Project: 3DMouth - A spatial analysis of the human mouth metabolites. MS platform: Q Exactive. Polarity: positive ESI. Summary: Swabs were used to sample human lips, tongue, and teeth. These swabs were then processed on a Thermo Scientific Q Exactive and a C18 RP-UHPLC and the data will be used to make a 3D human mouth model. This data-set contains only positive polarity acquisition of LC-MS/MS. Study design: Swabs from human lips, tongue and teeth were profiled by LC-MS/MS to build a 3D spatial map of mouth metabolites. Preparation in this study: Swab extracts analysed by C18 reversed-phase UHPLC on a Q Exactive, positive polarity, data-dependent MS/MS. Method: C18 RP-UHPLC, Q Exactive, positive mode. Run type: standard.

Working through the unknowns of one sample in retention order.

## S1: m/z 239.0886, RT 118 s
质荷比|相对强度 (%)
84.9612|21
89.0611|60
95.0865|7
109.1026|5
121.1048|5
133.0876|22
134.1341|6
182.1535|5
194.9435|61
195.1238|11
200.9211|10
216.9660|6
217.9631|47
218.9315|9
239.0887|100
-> Composition C10H16NaO5+; not identified further. Another ion of the same compound would help confirm this.

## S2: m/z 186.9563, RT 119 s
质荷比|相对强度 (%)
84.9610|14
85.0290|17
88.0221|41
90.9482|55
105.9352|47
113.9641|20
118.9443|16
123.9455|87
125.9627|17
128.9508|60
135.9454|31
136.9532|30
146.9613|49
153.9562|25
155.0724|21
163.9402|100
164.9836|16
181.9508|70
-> Likely inorganic or metal-containing ion.

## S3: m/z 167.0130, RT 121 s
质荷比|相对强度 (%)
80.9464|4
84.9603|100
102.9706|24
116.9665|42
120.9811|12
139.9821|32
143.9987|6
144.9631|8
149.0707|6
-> Likely inorganic or metal-containing ion.

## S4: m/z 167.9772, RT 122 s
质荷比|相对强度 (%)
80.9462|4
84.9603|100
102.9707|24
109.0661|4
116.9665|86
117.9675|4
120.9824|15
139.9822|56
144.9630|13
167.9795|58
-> Likely inorganic or metal-containing ion.

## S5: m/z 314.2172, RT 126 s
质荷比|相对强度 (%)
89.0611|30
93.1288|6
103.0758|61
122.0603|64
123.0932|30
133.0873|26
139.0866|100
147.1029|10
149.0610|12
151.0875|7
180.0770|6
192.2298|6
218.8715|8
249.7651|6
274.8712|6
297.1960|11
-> Ion formula probably C13H32NO7+.
Peaks:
149.0610 = C9H9O2+
147.1029 = C7H15O3+
133.0873 = C6H13O3+
103.0758 = C5H11O2+
89.0611 = C4H9O2+

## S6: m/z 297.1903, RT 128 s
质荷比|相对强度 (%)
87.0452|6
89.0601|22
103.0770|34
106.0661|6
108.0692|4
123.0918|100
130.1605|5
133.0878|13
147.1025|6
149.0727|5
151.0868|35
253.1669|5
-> Ion formula probably C13H29O7+. Some main peaks are unassigned, so the spectrum may be mixed.

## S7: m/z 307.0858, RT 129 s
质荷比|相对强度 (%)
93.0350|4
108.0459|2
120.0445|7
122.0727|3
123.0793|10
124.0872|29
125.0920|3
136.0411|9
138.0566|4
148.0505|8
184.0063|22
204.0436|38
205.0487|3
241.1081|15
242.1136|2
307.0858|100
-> [M+H]+ of C13H14N4O3S, probably Cc1cc(C)nc(NS(=O)(=O)c2ccc(NC=O)cc2)n1.
Candidates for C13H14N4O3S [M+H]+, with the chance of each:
Cc1cc(C)nc(NS(=O)(=O)c2ccc(NC=O)cc2)n1: 0.73
something else: 0.27
Peaks:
307.0858 = C13H15N4O3S+ precursor
241.1081 = C13H13N4O+ (H2O2S lost)
204.0436 = C6H10N3O3S+
184.0063 = C7H6NO3S+ from *S(=O)(=O)c1ccc(NC=O)cc1
148.0505 = C7H6N3O+
138.0566 = C7H8NO2+
136.0411 = C7H6NO2+
124.0872 = C6H10N3+ from *Nc1nc(C)cc(C)n1
122.0727 = C6H8N3+ from *Nc1nc(C)cc(C)n1
120.0445 = C7H6NO+ from *c1ccc(NC=O)cc1
108.0459 = C6H6NO+
93.0350 = C6H5O+

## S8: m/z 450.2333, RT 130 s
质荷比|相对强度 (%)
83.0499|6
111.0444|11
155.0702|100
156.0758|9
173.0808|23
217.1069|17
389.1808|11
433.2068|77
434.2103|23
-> [M+NH4]+ of C20H32O10, probably 1,4,7,14,17,20-hexaoxacyclohexacosane-8,13,21,26-tetrone, O=C1CCCCC(=O)OCCOCCOC(=O)CCCCC(=O)OCCOCCO1. Class: Carboxylic acids and derivatives.
Candidates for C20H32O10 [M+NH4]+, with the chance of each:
1,4,7,14,17,20-hexaoxacyclohexacosane-8,13,21,26-tetrone, O=C1CCCCC(=O)OCCOCCOC(=O)CCCCC(=O)OCCOCCO1: 0.74
something else: 0.26
Peaks:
433.2068 = C20H33O10+ (NH3 lost)
389.1808 = C18H29O9+ (C2H7NO lost)
217.1069 = C10H17O5+
173.0808 = C8H13O4+
155.0702 = C8H11O3+
111.0444 = C6H7O2+
83.0499 = C5H7O+

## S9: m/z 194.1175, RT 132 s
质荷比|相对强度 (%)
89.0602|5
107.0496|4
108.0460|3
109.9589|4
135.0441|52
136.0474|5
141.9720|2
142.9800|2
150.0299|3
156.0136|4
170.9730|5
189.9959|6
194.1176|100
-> Ion formula probably C11H16NO2+.
Peaks:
194.1176 = C11H16NO2+ precursor
135.0441 = C8H7O2+ (C3H9N lost)
108.0460 = C6H6NO+ (C5H10O lost)
107.0496 = C7H7O+ (C4H9NO lost)

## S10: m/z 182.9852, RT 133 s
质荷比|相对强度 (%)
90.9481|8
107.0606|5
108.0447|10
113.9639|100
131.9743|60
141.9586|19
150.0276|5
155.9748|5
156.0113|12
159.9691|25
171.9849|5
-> Likely inorganic or metal-containing ion.

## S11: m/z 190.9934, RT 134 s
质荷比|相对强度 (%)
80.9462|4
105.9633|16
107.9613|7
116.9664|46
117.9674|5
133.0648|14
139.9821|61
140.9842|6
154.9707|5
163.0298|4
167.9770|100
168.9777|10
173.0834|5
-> Likely inorganic or metal-containing ion.

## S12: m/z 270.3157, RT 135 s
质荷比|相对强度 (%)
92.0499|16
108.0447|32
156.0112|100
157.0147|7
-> Ion formula probably C18H40N+. This scan alone may not settle the call. Some main peaks are unassigned, so the spectrum may be mixed.

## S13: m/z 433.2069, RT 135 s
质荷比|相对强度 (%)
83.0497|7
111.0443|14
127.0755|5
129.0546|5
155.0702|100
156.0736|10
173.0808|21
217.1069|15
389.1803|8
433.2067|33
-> [M+H]+ of C20H32O10; best candidate, uncertain: 1,4,7,14,17,20-hexaoxacyclohexacosane-8,13,21,26-tetrone, O=C1CCCCC(=O)OCCOCCOC(=O)CCCCC(=O)OCCOCCO1.
Candidates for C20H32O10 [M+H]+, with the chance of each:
1,4,7,14,17,20-hexaoxacyclohexacosane-8,13,21,26-tetrone, O=C1CCCCC(=O)OCCOCCOC(=O)CCCCC(=O)OCCOCCO1: 0.67
something else: 0.33
Peaks:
433.2067 = C20H33O10+ precursor
389.1803 = C18H29O9+ (C2H4O lost)
217.1069 = C10H17O5+
173.0808 = C8H13O4+
155.0702 = C8H11O3+
129.0546 = C6H9O3+
127.0755 = C7H11O2+
111.0443 = C6H7O2+
83.0497 = C5H7O+

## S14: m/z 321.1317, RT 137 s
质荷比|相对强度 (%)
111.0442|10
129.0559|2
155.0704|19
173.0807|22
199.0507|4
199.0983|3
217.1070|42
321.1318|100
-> No confident formula. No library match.

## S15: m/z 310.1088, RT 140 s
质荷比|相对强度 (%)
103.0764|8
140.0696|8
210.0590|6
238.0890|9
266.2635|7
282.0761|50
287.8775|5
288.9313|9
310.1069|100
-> C18H16NO4+; most likely C18H15NO4 as [M+H]+. No structure assigned. This scan alone may not settle the call.
Peaks:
310.1069 = C18H16NO4+ precursor
282.0761 = C16H12NO4+ (C2H4 lost)
238.0890 = C15H12NO2+ (C3H4O2 lost)
